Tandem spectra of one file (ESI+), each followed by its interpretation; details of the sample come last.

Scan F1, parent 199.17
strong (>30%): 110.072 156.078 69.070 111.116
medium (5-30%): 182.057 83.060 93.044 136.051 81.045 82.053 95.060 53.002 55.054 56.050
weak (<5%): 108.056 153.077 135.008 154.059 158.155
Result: By mass alone: 111.116 C8H15+, 69.070 C5H9+, 55.054 C4H7+. No confident formula. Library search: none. RT = 11.2 min

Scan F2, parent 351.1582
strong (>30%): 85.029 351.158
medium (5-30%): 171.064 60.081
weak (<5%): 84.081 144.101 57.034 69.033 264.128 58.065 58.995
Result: By mass alone: 85.029 C4H5O2+, 60.081 C3H10N+. No confident formula. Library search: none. RT = 11.2 min

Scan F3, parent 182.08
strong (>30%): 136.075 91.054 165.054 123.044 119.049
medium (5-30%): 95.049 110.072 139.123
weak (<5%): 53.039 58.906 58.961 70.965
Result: By mass alone: 123.044 C7H7O2+, 110.072 C5H8N3+, 95.049 C6H7O+, 91.054 C7H7+. No confident formula. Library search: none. RT = 11.2 min

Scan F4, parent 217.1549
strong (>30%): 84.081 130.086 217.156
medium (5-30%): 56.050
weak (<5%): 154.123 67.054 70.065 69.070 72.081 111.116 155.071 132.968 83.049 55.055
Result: By mass alone: 130.086 C6H12NO2+, 84.081 C5H10N+, 56.050 C3H6N+. No confident formula. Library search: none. RT = 11.2 min

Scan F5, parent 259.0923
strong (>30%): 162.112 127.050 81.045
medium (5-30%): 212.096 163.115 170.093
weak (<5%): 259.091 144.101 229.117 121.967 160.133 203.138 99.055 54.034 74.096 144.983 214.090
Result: By mass alone: 127.050 C5H7N2O2+, 81.045 C4H5N2+. No confident formula. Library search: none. RT = 11.2 min

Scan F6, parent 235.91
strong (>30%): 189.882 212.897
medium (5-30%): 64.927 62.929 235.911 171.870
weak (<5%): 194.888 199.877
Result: Likely inorganic or metal-containing ion. RT = 11.2 min

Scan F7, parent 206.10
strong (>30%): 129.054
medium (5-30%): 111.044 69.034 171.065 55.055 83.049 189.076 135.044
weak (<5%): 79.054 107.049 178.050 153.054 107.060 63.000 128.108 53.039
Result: By mass alone: 55.055 C4H7+. No confident formula. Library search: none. RT = 11.2 min

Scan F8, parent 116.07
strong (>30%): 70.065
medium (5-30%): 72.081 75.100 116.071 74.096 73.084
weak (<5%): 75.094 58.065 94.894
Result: By mass alone: 72.081 C4H10N+, 70.065 C4H8N+. No confident formula. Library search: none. RT = 11.2 min

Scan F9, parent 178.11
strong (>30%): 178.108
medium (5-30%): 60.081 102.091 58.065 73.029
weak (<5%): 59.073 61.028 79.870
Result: By mass alone: 60.081 C3H10N+, 58.065 C3H8N+. No confident formula. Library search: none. RT = 11.2 min

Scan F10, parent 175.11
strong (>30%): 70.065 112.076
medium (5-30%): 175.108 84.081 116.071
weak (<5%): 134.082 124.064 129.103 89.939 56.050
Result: By mass alone: 116.071 C5H10NO2+. No confident formula. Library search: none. RT = 11.2 min

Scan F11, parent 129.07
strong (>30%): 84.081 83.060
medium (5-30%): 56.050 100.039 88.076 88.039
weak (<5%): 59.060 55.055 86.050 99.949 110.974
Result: No confident formula. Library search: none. RT = 11.2 min

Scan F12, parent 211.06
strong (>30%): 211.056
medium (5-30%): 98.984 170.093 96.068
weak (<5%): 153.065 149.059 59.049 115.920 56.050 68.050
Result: By mass alone: 68.050 C4H6N+, 59.049 C3H7O+, 56.050 C3H6N+. No confident formula. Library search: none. RT = 11.2 min

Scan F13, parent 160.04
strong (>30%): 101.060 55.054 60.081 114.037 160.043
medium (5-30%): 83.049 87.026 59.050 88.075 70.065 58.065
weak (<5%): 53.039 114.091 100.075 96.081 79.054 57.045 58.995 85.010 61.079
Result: By mass alone: 83.049 C5H7O+. No confident formula. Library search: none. RT = 11.2 min

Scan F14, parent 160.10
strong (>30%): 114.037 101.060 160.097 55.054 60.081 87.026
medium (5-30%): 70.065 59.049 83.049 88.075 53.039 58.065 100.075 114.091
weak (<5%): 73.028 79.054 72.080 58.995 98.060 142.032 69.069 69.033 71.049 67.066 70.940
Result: No confident formula. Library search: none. RT = 11.3 min

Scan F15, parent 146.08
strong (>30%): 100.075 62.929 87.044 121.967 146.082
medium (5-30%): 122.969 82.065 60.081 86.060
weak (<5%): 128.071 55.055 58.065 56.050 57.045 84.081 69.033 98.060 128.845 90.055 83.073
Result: By mass alone: 100.075 C5H10NO+, 87.044 C4H7O2+, 86.060 C4H8NO+, 82.065 C5H8N+, 60.081 C3H10N+. No confident formula. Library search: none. RT = 11.3 min

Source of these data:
Sample origin: Homo sapiens
MS platform: Q Exactive
Sample: smoking: ExSmoker; extract: chloroform/methanol/water (1:3:1); method: pHILIC, Q Exactive, positive mode MS/MS; clinical group: resistant hypertension patients; material: urine
Study: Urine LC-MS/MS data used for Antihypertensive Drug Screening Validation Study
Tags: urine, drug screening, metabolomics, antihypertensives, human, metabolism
